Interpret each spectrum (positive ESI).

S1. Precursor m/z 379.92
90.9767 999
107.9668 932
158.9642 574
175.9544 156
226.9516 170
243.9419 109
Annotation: Reads as inorganic or metal-containing ion. Estimated probability 0.80. RT 12.3 min.

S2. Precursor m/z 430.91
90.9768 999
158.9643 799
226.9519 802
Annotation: Reads as inorganic or metal-containing ion. Estimated probability 0.80. RT 12.7 min.

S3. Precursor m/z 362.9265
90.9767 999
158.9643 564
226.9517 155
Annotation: Probably not a sample metabolite as such: salt cluster ion, C5H5O10Na6+. Estimated probability 0.94. RT 12.2 min.

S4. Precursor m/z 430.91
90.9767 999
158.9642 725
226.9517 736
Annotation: Reads as inorganic or metal-containing ion. Estimated probability 0.80. RT 12.4 min.

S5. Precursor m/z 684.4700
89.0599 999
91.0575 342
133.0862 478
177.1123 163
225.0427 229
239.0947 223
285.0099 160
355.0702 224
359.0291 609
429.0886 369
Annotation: Reads as siloxane background ion. Estimated probability 0.95. RT 12.7 min.

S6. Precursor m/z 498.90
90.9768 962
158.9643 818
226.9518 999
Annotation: Probably not a sample metabolite as such: salt cluster ion, C7H3O10F6Na6+. Estimated probability 0.96. RT 12.7 min.

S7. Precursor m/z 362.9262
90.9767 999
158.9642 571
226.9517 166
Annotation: Probably not a sample metabolite as such: salt cluster ion, C5H5O10Na6+. Estimated probability 0.94. RT 12.5 min.

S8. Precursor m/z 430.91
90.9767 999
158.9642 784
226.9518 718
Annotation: Reads as inorganic or metal-containing ion. Estimated probability 0.80. RT 12.2 min.

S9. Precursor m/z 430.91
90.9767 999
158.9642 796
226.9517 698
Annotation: Reads as inorganic or metal-containing ion. Estimated probability 0.80. RT 12.5 min.

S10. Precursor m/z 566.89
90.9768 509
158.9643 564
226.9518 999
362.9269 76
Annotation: Reads as inorganic or metal-containing ion. Estimated probability 0.80. RT 12.7 min.

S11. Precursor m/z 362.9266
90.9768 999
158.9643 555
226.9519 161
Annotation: Probably not a sample metabolite as such: salt cluster ion, C5H5O10Na6+. Estimated probability 0.94. RT 12.8 min.

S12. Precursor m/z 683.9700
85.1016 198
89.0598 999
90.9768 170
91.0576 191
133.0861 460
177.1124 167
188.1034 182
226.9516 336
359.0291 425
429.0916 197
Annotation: Reads as siloxane background ion. A better scan would help confirm this. Estimated probability 0.93. RT 12.8 min.

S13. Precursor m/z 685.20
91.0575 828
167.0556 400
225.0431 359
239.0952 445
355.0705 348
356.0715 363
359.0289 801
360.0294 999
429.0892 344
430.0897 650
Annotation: No annotation. RT 12.7 min.

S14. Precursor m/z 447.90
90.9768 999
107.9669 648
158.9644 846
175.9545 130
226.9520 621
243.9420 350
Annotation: Reads as inorganic or metal-containing ion. Estimated probability 0.80. RT 12.7 min.

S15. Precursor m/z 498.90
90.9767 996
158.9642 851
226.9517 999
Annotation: Probably not a sample metabolite as such: salt cluster ion, C7H3O10F6Na6+. Estimated probability 0.96. RT 12.3 min.

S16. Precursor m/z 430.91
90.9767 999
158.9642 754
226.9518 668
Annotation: Reads as inorganic or metal-containing ion. Estimated probability 0.80. RT 12.3 min.

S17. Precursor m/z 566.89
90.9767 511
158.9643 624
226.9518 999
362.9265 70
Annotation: Reads as inorganic or metal-containing ion. Estimated probability 0.80. RT 12.2 min.

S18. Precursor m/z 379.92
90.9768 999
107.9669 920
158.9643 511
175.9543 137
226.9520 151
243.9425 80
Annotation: Reads as inorganic or metal-containing ion. Estimated probability 0.80. RT 12.7 min.

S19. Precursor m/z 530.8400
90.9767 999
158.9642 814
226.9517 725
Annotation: Probably not a sample metabolite as such: salt cluster ion, C5H9O12Cl2Na7K+. Estimated probability 0.85. RT 12.2 min.

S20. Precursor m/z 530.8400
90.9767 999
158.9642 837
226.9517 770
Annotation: Probably not a sample metabolite as such: salt cluster ion, C5H9O12Cl2Na7K+. Estimated probability 0.85. RT 12.3 min.

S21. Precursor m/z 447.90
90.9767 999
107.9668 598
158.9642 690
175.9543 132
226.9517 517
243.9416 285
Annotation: Reads as inorganic or metal-containing ion. Estimated probability 0.80. RT 12.3 min.

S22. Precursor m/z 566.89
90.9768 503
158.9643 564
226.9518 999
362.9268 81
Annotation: Reads as inorganic or metal-containing ion. Estimated probability 0.80. RT 12.6 min.

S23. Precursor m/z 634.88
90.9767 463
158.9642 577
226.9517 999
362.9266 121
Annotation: Reads as inorganic or metal-containing ion. Estimated probability 0.80. RT 12.2 min.

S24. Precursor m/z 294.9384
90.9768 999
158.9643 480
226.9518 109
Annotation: Reads as inorganic or metal-containing ion. Estimated probability 0.80. RT 12.8 min.

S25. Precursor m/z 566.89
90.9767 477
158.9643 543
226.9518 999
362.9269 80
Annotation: Reads as inorganic or metal-containing ion. Estimated probability 0.80. RT 12.8 min.

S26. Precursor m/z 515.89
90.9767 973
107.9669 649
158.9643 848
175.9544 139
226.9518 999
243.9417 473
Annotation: Reads as inorganic or metal-containing ion. Estimated probability 0.80. RT 12.8 min.

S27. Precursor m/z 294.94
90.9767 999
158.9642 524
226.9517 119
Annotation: Reads as inorganic or metal-containing ion. Estimated probability 0.80. RT 12.3 min.

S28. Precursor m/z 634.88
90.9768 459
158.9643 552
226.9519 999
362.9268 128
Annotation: Reads as inorganic or metal-containing ion. Estimated probability 0.80. RT 12.8 min.

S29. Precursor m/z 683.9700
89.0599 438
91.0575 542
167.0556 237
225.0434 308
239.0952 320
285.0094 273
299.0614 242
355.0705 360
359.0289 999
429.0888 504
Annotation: Reads as siloxane background ion. Estimated probability 0.95. RT 12.7 min.

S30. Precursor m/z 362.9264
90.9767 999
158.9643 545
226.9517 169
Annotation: Probably not a sample metabolite as such: salt cluster ion, C5H5O10Na6+. Estimated probability 0.94. RT 12.3 min.

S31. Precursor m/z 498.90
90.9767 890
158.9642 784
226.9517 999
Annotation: Probably not a sample metabolite as such: salt cluster ion, C7H3O10F6Na6+. Estimated probability 0.96. RT 12.4 min.

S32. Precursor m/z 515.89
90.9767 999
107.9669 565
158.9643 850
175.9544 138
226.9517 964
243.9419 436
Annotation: Reads as inorganic or metal-containing ion. Estimated probability 0.80. RT 12.3 min.

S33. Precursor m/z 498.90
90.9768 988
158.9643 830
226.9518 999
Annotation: Probably not a sample metabolite as such: salt cluster ion, C7H3O10F6Na6+. Estimated probability 0.96. RT 12.8 min.

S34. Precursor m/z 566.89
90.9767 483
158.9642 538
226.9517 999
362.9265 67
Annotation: Reads as inorganic or metal-containing ion. Estimated probability 0.80. RT 12.3 min.

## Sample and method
Source given for the study: environmental samples
Acquired on: Q Exactive
Preparation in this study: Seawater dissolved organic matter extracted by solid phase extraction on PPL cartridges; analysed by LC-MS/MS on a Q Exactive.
Sample: setting: coral reef; extract: PPL solid phase extraction; material: coral reef seawater dissolved organic matter
Data set: Coral Reef DOM - HRAMP
MassIVE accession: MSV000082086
